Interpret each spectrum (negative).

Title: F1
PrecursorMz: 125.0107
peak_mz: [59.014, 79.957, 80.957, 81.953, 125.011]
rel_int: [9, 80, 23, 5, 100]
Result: [M-H]- of C2H7NO3S: Taurine, NCCS(=O)(=O)O. Likely class: Organic sulfonic acids and derivatives. The selected precursor is its M+1 isotope peak. (p = 0.90). RT = 243 s CE 40.

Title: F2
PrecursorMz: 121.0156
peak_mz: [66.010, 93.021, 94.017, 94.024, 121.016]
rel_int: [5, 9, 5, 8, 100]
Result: Best ion formula, uncertain: C4HN4O-. (p = 0.77) The spectrum may be mixed. RT = 243 s CE 40.

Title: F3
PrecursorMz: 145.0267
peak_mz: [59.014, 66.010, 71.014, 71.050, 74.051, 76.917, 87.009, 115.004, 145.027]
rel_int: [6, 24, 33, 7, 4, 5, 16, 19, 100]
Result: Likely formula C5H2N6 ([M-H]-, ion C5HN6-). The spectrum may be mixed. RT = 243 s CE 40.

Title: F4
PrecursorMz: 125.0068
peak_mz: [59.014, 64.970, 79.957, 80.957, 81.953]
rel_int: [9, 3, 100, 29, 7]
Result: Likely inorganic or metal-containing ion. (p = 0.80) The spectrum may be mixed. RT = 243 s CE 40.

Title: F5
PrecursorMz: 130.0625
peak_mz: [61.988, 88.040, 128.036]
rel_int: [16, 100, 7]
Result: Best ion formula, uncertain: C4H8N3O2-. (p = 0.54) The spectrum may be mixed. RT = 244 s CE 40.
Peak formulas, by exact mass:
  m/z 88.040 C3H6NO2- (loss of CH2N2)

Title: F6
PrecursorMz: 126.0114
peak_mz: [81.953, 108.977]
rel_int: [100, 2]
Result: Likely inorganic or metal-containing ion. (p = 0.80) The spectrum may be mixed. RT = 244 s CE 40.

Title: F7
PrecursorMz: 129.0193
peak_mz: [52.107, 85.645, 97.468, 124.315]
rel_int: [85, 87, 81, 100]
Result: Best ion formula, uncertain: C5H5O4-. Another ion of the same compound would help confirm this. Much of the strong signal is not assigned to this ion. The spectrum may be mixed. RT = 245 s CE 50.

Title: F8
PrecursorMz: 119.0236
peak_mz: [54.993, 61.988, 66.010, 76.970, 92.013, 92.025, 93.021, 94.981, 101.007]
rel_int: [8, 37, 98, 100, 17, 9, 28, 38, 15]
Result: No formula scored well. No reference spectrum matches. The spectrum may be mixed. RT = 246 s CE 40.

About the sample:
Mass spectrometer: Thermo Orbitrap Exploris 120
Run type: pooled QC
Method: QC scan range m/z 70-160
Sample: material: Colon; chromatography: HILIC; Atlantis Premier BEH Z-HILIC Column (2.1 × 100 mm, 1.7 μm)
Title: Untargeted metabolomics of the colon tissues from TIGARf/f mice and TIGARf/fVil1-Cre mice
Repository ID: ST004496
